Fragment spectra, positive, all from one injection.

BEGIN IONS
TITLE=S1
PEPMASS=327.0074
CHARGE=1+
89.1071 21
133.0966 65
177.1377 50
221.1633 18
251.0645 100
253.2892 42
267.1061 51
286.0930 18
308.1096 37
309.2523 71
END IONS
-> Low-mass fragments fit 89.1071 C4H13N2+. No formula scored well. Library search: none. Elutes at 4.2 min.

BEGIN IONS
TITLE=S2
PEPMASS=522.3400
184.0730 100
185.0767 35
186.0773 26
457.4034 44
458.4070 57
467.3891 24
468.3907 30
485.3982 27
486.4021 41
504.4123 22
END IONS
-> No formula scored well. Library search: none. Elutes at 6.6 min.

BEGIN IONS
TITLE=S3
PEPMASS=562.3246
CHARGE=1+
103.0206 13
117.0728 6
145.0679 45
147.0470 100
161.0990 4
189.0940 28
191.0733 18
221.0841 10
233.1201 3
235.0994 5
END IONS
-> Tentative formulas, best first: C24H52NO11S+ (95% of fragment height). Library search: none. Elutes at 7.0 min.

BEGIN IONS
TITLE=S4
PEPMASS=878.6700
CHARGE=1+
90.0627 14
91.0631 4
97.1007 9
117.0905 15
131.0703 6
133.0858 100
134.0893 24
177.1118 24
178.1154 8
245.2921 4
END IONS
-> Low-mass fragments fit 133.0858 C6H13O3+, 131.0703 C6H11O3+, 97.1007 C7H13+. Commonly read as 133.0858 (polyethylene glycol unit), though other structures fit. No formula scored well. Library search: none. Elutes at 9.4 min.

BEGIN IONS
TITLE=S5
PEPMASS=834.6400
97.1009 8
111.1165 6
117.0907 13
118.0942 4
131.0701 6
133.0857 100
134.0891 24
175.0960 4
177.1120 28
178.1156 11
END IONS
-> Likely formula C42H86O14 ([M+NH4]+, ion C42H90NO14+). What was isolated is the M+2 isotope of that ion. Confidence 0.73. Elutes at 9.5 min.

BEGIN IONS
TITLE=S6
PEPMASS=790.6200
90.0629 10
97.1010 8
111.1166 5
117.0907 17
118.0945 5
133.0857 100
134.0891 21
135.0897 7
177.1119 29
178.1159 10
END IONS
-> Low-mass fragments fit 133.0857 C6H13O3+, 117.0907 C6H13O2+, 97.1010 C7H13+. Commonly read as 133.0857 (polyethylene glycol unit), though other structures fit. No formula scored well. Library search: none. Elutes at 9.6 min.

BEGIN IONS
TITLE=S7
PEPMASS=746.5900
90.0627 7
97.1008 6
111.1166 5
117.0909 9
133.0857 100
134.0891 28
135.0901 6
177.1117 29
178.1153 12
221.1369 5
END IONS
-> Tentative composition C38H82NO12+. What was isolated is the M+2 isotope of that ion. Confidence 0.73. Elutes at 9.8 min.

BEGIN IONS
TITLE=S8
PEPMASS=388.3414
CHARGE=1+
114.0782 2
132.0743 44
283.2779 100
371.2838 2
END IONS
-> Ion formula C22H46NO4+; adduct and structure open. A better scan would help confirm this. Much of the strong signal is not assigned to this ion. Elutes at 9.9 min.

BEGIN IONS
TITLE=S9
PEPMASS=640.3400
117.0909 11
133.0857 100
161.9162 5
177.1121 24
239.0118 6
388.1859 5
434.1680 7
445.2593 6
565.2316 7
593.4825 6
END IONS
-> Low-mass fragments fit 133.0857 C6H13O3+, 117.0909 C6H13O2+. Commonly read as 133.0857 (polyethylene glycol unit), though other structures fit. No formula scored well. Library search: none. Elutes at 12.2 min.

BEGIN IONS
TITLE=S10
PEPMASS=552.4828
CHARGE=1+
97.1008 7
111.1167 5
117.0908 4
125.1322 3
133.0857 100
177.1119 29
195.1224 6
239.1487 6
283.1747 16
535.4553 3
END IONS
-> Tentatively CCCCCCCCCCCCCCCCCCOCCOCCOCCOCCOCCOCCO or a related isomer (C30H62O7, [M+NH4]+). Class: Organooxygen compounds. Confidence 0.56. Elutes at 13.0 min.
Fragment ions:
- 97.1008: C7H13+
- 111.1167: C8H15+
- 117.0908: C6H13O2+
- 195.1224: C8H19O5+
- 239.1487: C10H23O6+
- 283.1747: C12H27O7+
Chance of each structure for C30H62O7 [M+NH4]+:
- 56% CCCCCCCCCCCCCCCCCCOCCOCCOCCOCCOCCOCCO
- 44% none of these

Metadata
Species: Homo sapiens
Instrument: LTQ Velos ETD
Preparation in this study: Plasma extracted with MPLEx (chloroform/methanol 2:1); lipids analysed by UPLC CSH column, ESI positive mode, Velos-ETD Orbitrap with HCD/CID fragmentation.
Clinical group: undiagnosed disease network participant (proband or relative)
Method: LC-MS/MS lipidomics, positive mode
Material: blood plasma
Dataset: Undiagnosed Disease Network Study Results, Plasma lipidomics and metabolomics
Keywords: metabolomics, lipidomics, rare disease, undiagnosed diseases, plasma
